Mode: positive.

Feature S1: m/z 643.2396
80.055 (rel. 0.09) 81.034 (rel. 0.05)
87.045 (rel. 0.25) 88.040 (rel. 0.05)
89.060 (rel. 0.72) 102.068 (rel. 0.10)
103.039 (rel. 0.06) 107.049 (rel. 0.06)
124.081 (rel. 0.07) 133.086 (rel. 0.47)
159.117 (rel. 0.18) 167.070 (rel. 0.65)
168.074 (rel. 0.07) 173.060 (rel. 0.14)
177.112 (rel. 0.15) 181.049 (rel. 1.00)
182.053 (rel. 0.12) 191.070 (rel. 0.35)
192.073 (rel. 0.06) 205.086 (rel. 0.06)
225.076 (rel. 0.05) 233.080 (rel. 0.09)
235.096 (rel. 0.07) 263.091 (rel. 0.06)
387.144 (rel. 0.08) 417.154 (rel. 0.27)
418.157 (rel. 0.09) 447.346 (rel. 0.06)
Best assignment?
Ion C33H39O13+, likely [M+H]+ of C33H38O13; structure open. Likely class: Furanoid lignans. This scan alone may not settle the call. Estimated probability 0.78. Observed at 3.8 min.
Peaks: 81.034 C5H5O+; 87.045 C4H7O2+; 89.060 C4H9O2+; 103.039 C4H7O3+; 107.049 C7H7O+; 159.117 C12H15+; 167.070 C9H11O3+; 173.060 C11H9O2+; 177.112 C8H17O4+; 181.049 C9H9O4+; 191.070 C11H11O3+; 205.086 C12H13O3+; 225.076 C11H13O5+; 233.080 C13H13O4+; 235.096 C13H15O4+; 263.091 C14H15O5+; 387.144 C21H23O7+; 417.154 C22H25O8+

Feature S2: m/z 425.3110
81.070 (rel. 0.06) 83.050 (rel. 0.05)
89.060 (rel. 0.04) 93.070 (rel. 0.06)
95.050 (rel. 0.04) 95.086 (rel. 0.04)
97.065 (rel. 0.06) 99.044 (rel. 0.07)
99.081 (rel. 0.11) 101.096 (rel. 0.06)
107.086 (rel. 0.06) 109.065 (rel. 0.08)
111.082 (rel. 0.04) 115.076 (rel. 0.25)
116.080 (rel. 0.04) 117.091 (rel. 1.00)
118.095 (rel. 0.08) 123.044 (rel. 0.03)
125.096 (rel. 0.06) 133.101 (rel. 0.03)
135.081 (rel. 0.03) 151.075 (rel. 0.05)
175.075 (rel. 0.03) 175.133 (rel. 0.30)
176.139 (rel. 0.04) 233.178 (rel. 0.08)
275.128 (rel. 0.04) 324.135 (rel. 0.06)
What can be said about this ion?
Likely PPG (7), CC(O)COC(C)COC(C)COC(C)COC(C)COC(C)COC(C)CO or a close isomer (C21H44O8, [M+H]+). Likely class: Organooxygen compounds. Estimated probability 0.77. Observed at 3.7 min.
Structure candidates for C21H44O8 [M+H]+, most likely first: PPG (7), CC(O)COC(C)COC(C)COC(C)COC(C)COC(C)COC(C)CO 34%; OCCCOCCCOCCCOCCCOCCCOCCCOCCCO 5%; CC(O)COCC(C)OCC(C)OCC(C)OCC(C)OCC(C)OCC(C)O 4%; not listed 57%
Peaks: 81.070 C6H9+; 83.050 C5H7O+; 89.060 C4H9O2+; 93.070 C7H9+; 97.065 C6H9O+; 99.044 C5H7O2+; 99.081 C6H11O+; 101.096 C6H13O+; 107.086 C8H11+; 109.065 C7H9O+; 115.076 C6H11O2+; 117.091 C6H13O2+; 125.096 C8H13O+; 151.075 C9H11O2+; 175.133 C9H19O3+

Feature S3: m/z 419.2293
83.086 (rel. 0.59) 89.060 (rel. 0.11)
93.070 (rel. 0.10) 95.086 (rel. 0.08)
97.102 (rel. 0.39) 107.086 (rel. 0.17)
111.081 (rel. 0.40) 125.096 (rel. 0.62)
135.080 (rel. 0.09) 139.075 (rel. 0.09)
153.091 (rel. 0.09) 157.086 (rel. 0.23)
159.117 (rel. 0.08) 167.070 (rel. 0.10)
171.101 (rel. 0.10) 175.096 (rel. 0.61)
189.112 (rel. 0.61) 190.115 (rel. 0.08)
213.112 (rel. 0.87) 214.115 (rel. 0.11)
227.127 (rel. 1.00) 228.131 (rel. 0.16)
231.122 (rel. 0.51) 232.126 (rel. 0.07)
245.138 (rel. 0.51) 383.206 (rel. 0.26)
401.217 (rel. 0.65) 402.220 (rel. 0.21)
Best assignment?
Best ion formula, uncertain: C20H35O9+. Observed at 3.8 min.
Peaks: 83.086 C6H11+; 89.060 C4H9O2+; 93.070 C7H9+; 95.086 C7H11+; 97.102 C7H13+; 107.086 C8H11+; 111.081 C7H11O+; 125.096 C8H13O+; 135.080 C9H11O+; 139.075 C8H11O2+; 153.091 C9H13O2+; 157.086 C8H13O3+; 159.117 C12H15+; 167.070 C9H11O3+; 171.101 C9H15O3+; 175.096 C8H15O4+; 189.112 C9H17O4+; 213.112 C11H17O4+; 227.127 C12H19O4+; 231.122 C11H19O5+; 245.138 C12H21O5+; 383.206 C20H31O7+; 401.217 C20H33O8+

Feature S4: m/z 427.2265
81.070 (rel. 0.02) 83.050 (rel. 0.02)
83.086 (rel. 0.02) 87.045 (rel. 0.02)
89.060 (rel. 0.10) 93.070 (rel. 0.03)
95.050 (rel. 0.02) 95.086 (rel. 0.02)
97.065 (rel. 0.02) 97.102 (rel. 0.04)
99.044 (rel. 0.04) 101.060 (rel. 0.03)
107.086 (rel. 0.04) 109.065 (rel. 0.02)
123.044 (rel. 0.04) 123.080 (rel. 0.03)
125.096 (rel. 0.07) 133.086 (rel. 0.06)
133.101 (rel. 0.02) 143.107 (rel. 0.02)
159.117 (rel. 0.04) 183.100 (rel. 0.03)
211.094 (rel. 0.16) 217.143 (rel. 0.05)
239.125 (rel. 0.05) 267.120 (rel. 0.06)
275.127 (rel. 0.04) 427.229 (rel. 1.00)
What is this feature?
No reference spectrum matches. No formula scored well. Low-mass fragments fit 159.117 C12H15+, 143.107 C8H15O2+, 125.096 C8H13O+, 123.080 C8H11O+, 123.044 C7H7O2+, 109.065 C7H9O+, 107.086 C8H11+, 101.060 C5H9O2+, 99.044 C5H7O2+, 97.102 C7H13+, 97.065 C6H9O+, 95.086 C7H11+, 93.070 C7H9+, 89.060 C4H9O2+, 87.045 C4H7O2+, 83.086 C6H11+, 83.050 C5H7O+, 81.070 C6H9+. Observed at 3.8 min.

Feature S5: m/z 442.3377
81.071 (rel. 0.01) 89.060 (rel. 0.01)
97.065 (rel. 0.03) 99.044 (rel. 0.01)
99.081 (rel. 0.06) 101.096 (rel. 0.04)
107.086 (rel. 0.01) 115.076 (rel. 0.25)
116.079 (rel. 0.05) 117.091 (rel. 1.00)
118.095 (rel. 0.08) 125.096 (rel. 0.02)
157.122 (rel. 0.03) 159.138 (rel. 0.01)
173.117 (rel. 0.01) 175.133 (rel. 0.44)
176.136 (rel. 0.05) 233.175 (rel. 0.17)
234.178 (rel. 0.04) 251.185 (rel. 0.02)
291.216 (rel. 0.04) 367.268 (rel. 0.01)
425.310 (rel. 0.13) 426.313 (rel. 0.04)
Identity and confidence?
[M+NH4]+ of C21H44O8, probably PPG (7), CC(O)COC(C)COC(C)COC(C)COC(C)COC(C)COC(C)CO. Likely class: Organooxygen compounds. Estimated probability 0.75. Observed at 3.7 min.
Structure candidates for C21H44O8 [M+NH4]+, most likely first: PPG (7), CC(O)COC(C)COC(C)COC(C)COC(C)COC(C)COC(C)CO 75%; CC(O)COCC(C)OCC(C)OCC(C)OCC(C)OCC(C)OCC(C)O 4%; not listed 21%
Peaks: 99.081 C6H11O+; 101.096 C6H13O+; 115.076 C6H11O2+; 117.091 C6H13O2+; 175.133 C9H19O3+; 233.175 C12H25O4+; 425.310 C21H45O8+

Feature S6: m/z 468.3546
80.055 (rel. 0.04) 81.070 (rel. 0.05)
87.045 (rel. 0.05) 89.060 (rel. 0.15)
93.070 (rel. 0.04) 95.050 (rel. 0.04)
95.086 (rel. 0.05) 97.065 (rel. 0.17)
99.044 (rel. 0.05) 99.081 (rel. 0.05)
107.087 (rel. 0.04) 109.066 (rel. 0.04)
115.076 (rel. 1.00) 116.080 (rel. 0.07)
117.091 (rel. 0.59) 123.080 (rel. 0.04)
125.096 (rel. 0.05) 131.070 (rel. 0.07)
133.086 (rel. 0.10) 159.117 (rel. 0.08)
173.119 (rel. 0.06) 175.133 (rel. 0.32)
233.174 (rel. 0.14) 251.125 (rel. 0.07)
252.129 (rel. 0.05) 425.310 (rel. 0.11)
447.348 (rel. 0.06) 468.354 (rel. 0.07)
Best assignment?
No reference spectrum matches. No formula scored well. Low-mass fragments fit 159.117 C12H15+, 131.070 C6H11O3+, 125.096 C8H13O+, 117.091 C6H13O2+, 115.076 C6H11O2+, 99.044 C5H7O2+, 97.065 C6H9O+, 95.086 C7H11+, 89.060 C4H9O2+, 87.045 C4H7O2+. Observed at 3.7 min.

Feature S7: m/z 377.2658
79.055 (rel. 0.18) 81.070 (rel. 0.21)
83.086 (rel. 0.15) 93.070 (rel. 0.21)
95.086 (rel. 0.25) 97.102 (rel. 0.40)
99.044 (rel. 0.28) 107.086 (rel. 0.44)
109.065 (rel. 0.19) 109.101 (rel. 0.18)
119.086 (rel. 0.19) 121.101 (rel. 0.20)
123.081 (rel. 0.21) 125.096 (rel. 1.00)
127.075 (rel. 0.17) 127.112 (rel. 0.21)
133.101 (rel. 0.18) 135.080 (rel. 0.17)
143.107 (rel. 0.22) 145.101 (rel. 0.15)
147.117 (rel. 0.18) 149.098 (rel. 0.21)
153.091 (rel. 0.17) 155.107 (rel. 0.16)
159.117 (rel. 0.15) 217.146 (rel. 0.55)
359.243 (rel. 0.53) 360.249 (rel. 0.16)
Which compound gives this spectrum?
Best ion formula, uncertain: C21H38NaO4+. The call may need more than this one scan. Estimated probability 0.56. Observed at 3.7 min.
Peaks: 79.055 C6H7+; 81.070 C6H9+; 83.086 C6H11+; 93.070 C7H9+; 95.086 C7H11+; 97.102 C7H13+; 99.044 C5H7O2+; 107.086 C8H11+; 109.065 C7H9O+; 109.101 C8H13+; 119.086 C9H11+; 121.101 C9H13+; 123.081 C8H11O+; 125.096 C8H13O+; 127.075 C7H11O2+; 127.112 C8H15O+; 135.080 C9H11O+; 143.107 C8H15O2+; 145.101 C11H13+; 147.117 C11H15+; 153.091 C9H13O2+; 155.107 C9H15O2+; 159.117 C12H15+

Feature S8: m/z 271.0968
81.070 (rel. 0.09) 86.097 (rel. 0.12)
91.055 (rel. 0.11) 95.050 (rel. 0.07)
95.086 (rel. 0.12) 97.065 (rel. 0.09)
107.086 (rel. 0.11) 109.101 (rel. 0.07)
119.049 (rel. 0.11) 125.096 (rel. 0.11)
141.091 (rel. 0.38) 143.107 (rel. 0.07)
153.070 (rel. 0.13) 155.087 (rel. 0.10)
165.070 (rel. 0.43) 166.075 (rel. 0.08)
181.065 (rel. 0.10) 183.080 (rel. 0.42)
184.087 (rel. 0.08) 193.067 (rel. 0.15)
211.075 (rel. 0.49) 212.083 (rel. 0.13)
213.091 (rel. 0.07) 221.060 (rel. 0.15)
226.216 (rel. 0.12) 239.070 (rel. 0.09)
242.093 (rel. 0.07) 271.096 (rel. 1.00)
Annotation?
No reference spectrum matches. No formula scored well. Neutral losses: CH4O to 239.070, C2H4O2 to 211.075. Low-mass fragments fit 107.086 C8H11+, 97.065 C6H9O+, 95.050 C6H7O+, 91.055 C7H7+, 86.097 C5H12N+, 81.070 C6H9+. Observed at 3.7 min.

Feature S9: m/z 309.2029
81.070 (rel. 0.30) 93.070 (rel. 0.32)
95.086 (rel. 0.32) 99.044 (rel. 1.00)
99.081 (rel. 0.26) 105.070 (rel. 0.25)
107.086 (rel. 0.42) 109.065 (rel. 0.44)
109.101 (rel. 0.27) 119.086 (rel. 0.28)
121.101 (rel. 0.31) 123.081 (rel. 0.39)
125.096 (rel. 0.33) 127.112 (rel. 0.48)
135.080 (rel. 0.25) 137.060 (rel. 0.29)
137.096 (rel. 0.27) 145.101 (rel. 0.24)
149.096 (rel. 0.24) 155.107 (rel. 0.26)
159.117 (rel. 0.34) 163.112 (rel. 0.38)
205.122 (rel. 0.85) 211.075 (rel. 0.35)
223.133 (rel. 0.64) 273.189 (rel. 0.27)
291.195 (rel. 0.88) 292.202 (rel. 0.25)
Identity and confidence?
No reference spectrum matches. No formula scored well. Low-mass fragments fit 155.107 C9H15O2+, 127.112 C8H15O+, 125.096 C8H13O+, 109.101 C8H13+, 109.065 C7H9O+, 107.086 C8H11+, 105.070 C8H9+, 99.081 C6H11O+, 99.044 C5H7O2+, 95.086 C7H11+, 93.070 C7H9+, 81.070 C6H9+. Observed at 3.6 min.

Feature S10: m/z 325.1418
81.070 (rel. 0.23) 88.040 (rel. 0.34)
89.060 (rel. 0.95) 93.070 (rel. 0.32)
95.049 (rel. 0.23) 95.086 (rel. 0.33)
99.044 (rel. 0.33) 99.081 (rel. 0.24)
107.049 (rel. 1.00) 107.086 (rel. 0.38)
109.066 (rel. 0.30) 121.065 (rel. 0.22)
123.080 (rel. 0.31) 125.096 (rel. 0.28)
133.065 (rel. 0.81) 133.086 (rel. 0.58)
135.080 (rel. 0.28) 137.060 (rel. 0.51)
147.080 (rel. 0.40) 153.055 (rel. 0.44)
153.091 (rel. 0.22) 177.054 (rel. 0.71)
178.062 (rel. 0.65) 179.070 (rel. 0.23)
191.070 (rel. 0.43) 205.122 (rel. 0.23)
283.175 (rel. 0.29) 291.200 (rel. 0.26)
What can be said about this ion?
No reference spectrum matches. No formula scored well. Low-mass fragments fit 153.055 C8H9O3+, 135.080 C9H11O+, 125.096 C8H13O+, 123.080 C8H11O+, 121.065 C8H9O+, 107.086 C8H11+, 107.049 C7H7O+, 99.081 C6H11O+, 99.044 C5H7O2+, 95.086 C7H11+, 95.049 C6H7O+, 93.070 C7H9+, 89.060 C4H9O2+, 88.040 C3H6NO2+, 81.070 C6H9+. Observed at 3.7 min.

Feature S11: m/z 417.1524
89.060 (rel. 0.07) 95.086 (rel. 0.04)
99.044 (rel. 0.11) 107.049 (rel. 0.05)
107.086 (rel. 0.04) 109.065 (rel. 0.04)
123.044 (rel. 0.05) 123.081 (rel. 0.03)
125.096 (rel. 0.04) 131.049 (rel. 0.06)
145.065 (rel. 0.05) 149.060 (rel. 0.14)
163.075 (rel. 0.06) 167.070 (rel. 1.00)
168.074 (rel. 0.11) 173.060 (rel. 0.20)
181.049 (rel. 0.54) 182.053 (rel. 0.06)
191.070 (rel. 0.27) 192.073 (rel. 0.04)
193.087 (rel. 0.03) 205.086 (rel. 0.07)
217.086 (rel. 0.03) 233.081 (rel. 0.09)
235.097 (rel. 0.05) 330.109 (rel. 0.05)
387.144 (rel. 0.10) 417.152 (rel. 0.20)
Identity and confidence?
Ion C22H25O8+, likely [M+H]+ of C22H24O8; structure open. Estimated probability 0.78. Observed at 3.7 min.
Structure candidates, most likely first: COc1cc(C2OCC3C(c4cc(OC)c5c(c4)OCO5)OCC23)cc(OC)c1O as [M+H]+ 7%; COc1cc(C2OCC3C(c4cc(OC)c(O)c(OC)c4)OCC23)cc(C=O)c1O as [M+H]+ 4%; Ciwujiatone, COc1cc(C(=O)C2COC(c3cc(OC)c(O)c(OC)c3)C2CO)cc(OC)c1O as [M+H-H2O]+ 4%; 1-Acetoxypinoresinol, COc1cc(C2OCC3(OC(C)=O)C(c4ccc(O)c(OC)c4)OCC23)ccc1O as [M+H]+ 4%; not listed 81%
Peaks: 89.060 C4H9O2+; 99.044 C5H7O2+; 107.049 C7H7O+; 123.044 C7H7O2+; 125.096 C8H13O+; 131.049 C9H7O+; 145.065 C10H9O+; 149.060 C9H9O2+; 163.075 C10H11O2+; 167.070 C9H11O3+; 173.060 C11H9O2+; 181.049 C9H9O4+; 191.070 C11H11O3+; 205.086 C12H13O3+; 233.081 C13H13O4+; 235.097 C13H15O4+; 387.144 C21H23O7+; 417.152 C22H25O8+ (precursor)

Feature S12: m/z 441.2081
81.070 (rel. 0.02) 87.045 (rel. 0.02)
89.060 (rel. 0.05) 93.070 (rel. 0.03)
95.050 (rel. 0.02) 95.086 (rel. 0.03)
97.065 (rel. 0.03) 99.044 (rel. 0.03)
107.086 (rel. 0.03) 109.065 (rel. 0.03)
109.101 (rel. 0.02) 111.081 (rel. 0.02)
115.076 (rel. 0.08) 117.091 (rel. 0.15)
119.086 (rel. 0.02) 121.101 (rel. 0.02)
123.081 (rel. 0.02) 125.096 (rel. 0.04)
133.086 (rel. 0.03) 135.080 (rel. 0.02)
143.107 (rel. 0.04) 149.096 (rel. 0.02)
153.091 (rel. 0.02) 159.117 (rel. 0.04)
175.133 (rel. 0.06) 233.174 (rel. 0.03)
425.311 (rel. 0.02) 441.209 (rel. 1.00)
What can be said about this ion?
Best ion formula, uncertain: C20H34NaO9+. Observed at 3.8 min.
Peaks: 81.070 C6H9+; 87.045 C4H7O2+; 89.060 C4H9O2+; 93.070 C7H9+; 95.050 C6H7O+; 95.086 C7H11+; 97.065 C6H9O+; 99.044 C5H7O2+; 107.086 C8H11+; 109.065 C7H9O+; 109.101 C8H13+; 111.081 C7H11O+; 115.076 C6H11O2+; 117.091 C6H13O2+; 119.086 C9H11+; 121.101 C9H13+; 123.081 C8H11O+; 125.096 C8H13O+; 135.080 C9H11O+; 143.107 C8H15O2+; 149.096 C10H13O+; 153.091 C9H13O2+; 159.117 C12H15+; 175.133 C9H19O3+; 233.174 C12H25O4+; 441.209 C20H34NaO9+ (precursor)

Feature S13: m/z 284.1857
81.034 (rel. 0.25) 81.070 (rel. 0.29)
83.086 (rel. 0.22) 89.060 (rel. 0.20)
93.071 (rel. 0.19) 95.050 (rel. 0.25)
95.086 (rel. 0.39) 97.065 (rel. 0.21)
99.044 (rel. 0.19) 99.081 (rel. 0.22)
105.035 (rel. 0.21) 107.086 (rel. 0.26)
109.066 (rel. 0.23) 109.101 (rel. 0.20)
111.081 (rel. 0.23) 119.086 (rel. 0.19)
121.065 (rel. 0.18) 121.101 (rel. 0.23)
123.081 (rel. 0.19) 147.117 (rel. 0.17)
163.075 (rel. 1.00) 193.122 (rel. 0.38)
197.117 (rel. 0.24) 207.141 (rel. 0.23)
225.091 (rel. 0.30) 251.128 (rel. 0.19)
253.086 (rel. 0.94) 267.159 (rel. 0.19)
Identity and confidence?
Ion C15H26NO4+, likely [M+NH4]+ of C15H22O4; structure open. Estimated probability 0.80. Observed at 3.8 min.
Peaks: 81.034 C5H5O+; 81.070 C6H9+; 83.086 C6H11+; 95.050 C6H7O+; 95.086 C7H11+; 97.065 C6H9O+; 99.044 C5H7O2+; 99.081 C6H11O+; 107.086 C8H11+; 109.101 C8H13+; 111.081 C7H11O+; 119.086 C9H11+; 121.065 C8H9O+; 121.101 C9H13+; 123.081 C8H11O+; 147.117 C11H15+; 193.122 C12H17O2+; 197.117 C11H17O3+; 267.159 C15H23O4+

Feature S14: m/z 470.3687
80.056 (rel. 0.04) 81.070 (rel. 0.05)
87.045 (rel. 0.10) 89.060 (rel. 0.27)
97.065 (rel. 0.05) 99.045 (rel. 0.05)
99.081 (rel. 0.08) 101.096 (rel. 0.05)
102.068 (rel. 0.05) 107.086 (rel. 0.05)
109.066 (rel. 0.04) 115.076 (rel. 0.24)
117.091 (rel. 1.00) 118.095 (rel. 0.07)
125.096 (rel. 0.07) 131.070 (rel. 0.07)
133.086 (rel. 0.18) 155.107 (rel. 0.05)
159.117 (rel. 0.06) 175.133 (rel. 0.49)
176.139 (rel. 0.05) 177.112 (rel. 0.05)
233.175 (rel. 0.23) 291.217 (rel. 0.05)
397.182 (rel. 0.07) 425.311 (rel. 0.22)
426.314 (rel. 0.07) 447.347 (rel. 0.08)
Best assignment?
Ion C23H52NO8+, likely [M+NH4]+ of C23H48O8; structure open. Estimated probability 0.77. Observed at 3.7 min.
Structure candidates for C23H48O8 [M+NH4]+, most likely first: CCOCC(C)OCC(C)OCC(C)OCC(C)OCC(C)OCC(C)OCC(C)O 37%; CCOC(C)COC(C)COC(C)COC(C)COC(C)COC(C)COC(C)CO 9%; not listed 54%
Peaks: 81.070 C6H9+; 87.045 C4H7O2+; 89.060 C4H9O2+; 97.065 C6H9O+; 99.081 C6H11O+; 101.096 C6H13O+; 107.086 C8H11+; 115.076 C6H11O2+; 117.091 C6H13O2+; 125.096 C8H13O+; 131.070 C6H11O3+; 155.107 C9H15O2+; 159.117 C12H15+; 175.133 C9H19O3+; 177.112 C8H17O4+; 233.175 C12H25O4+; 425.311 C21H45O8+

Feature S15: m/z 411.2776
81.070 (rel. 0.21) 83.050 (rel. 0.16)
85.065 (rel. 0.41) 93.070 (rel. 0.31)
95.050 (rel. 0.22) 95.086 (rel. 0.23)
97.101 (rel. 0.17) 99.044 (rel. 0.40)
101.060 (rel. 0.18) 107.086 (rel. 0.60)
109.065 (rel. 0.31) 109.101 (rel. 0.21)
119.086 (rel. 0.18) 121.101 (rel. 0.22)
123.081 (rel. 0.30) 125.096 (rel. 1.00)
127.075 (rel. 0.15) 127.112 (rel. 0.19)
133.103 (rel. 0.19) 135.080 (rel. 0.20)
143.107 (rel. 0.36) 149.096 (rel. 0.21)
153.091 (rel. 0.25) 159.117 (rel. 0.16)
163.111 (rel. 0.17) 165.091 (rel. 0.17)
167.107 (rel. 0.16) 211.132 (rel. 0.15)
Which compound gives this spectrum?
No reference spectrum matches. No formula scored well. Low-mass fragments fit 163.111 C11H15O+, 159.117 C12H15+, 149.096 C10H13O+, 143.107 C8H15O2+, 135.080 C9H11O+, 127.112 C8H15O+, 127.075 C7H11O2+, 125.096 C8H13O+, 123.081 C8H11O+, 121.101 C9H13+, 119.086 C9H11+, 109.101 C8H13+, 109.065 C7H9O+, 107.086 C8H11+, 101.060 C5H9O2+, 99.044 C5H7O2+, 97.101 C7H13+, 95.086 C7H11+, 95.050 C6H7O+, 93.070 C7H9+, 85.065 C5H9O+, 83.050 C5H7O+, 81.070 C6H9+. Observed at 3.6 min.

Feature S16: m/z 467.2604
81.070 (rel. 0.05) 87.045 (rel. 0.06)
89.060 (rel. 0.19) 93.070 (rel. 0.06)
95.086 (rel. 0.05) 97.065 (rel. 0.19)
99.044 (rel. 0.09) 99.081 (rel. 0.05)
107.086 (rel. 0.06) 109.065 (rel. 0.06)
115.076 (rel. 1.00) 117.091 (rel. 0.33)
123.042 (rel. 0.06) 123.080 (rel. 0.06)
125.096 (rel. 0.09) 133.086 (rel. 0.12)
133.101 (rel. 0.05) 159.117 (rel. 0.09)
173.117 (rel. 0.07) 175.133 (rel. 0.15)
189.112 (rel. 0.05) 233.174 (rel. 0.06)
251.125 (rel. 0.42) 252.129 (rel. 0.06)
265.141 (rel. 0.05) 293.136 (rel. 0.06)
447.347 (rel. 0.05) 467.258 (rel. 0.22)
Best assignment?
Best ion formula, uncertain: C23H40NaO8+. The call may need more than this one scan. Estimated probability 0.55. Observed at 3.7 min.
Peaks: 81.070 C6H9+; 87.045 C4H7O2+; 89.060 C4H9O2+; 93.070 C7H9+; 95.086 C7H11+; 97.065 C6H9O+; 99.044 C5H7O2+; 99.081 C6H11O+; 107.086 C8H11+; 109.065 C7H9O+; 115.076 C6H11O2+; 117.091 C6H13O2+; 123.042 C5H8NaO2+; 123.080 C8H11O+; 125.096 C8H13O+; 159.117 C12H15+; 173.117 C9H17O3+; 175.133 C9H19O3+; 189.112 C9H17O4+; 233.174 C12H25O4+; 251.125 C12H20NaO4+; 265.141 C13H22NaO4+; 293.136 C14H22NaO5+; 467.258 C23H40NaO8+ (precursor)

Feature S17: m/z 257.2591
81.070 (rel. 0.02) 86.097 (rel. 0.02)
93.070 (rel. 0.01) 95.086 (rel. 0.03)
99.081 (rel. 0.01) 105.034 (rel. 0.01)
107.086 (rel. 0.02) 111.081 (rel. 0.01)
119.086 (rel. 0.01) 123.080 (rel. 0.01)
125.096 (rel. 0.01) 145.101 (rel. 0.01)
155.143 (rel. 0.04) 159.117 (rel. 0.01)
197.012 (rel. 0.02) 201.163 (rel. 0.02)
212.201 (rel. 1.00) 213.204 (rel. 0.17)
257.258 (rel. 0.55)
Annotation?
[M+H]+ of C15H32N2O, probably N-[3-(dimethylamino)propyl]decanamide, CCCCCCCCCC(=O)NCCCN(C)C. Likely class: Fatty Acyls. Estimated probability 0.79. Observed at 3.8 min.
Structure candidates for C15H32N2O [M+H]+, most likely first: N-[3-(dimethylamino)propyl]decanamide, CCCCCCCCCC(=O)NCCCN(C)C 79%; not listed 21%
Peaks: 212.201 C13H26NO+; 257.258 C15H33N2O+ (precursor)

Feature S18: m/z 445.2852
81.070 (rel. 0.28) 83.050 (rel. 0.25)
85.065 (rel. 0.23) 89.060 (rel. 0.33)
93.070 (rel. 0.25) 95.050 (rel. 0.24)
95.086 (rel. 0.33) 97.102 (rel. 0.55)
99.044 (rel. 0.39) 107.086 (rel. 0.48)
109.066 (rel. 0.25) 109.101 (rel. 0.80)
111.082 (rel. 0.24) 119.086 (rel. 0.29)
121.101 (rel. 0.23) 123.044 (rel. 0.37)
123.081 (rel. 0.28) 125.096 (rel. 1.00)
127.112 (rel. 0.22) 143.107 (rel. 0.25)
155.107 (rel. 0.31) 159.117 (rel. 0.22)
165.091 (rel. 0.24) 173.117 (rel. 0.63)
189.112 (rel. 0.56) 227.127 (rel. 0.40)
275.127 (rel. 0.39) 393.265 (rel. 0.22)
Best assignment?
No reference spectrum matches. No formula scored well. Low-mass fragments fit 173.117 C9H17O3+, 159.117 C12H15+, 155.107 C9H15O2+, 143.107 C8H15O2+, 127.112 C8H15O+, 125.096 C8H13O+, 123.081 C8H11O+, 123.044 C7H7O2+, 121.101 C9H13+, 119.086 C9H11+, 109.101 C8H13+, 107.086 C8H11+, 99.044 C5H7O2+, 97.102 C7H13+, 95.086 C7H11+, 95.050 C6H7O+, 93.070 C7H9+, 89.060 C4H9O2+, 85.065 C5H9O+, 83.050 C5H7O+, 81.070 C6H9+. Observed at 3.8 min.

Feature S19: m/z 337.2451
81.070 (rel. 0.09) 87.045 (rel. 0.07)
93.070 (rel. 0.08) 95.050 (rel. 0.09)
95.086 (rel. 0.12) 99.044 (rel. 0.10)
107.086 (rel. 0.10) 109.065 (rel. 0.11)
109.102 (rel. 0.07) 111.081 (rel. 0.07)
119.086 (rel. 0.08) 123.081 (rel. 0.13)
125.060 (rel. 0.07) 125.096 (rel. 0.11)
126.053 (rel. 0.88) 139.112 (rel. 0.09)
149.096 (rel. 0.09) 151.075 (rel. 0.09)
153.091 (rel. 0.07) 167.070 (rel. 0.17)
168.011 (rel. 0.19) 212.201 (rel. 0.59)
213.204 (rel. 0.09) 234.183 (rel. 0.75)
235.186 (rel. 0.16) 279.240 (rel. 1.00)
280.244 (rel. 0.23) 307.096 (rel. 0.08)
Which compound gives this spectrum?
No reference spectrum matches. No formula scored well. Low-mass fragments fit 139.112 C9H15O+, 125.096 C8H13O+, 125.060 C7H9O2+, 123.081 C8H11O+, 119.086 C9H11+, 111.081 C7H11O+, 109.102 C8H13+, 109.065 C7H9O+, 107.086 C8H11+, 99.044 C5H7O2+, 95.086 C7H11+, 95.050 C6H7O+, 93.070 C7H9+, 87.045 C4H7O2+, 81.070 C6H9+. Observed at 3.7 min.

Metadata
Source given for the study: drinking fountain
Mass spectrometer: Q Exactive
Preparation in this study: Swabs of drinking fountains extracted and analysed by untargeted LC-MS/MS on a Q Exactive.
Material: drinking fountain swab
Setting: public drinking fountain
Project: Wide MS Course Human Habitat Group 5
Tags: Metabolomics, Meta-metabolimcs
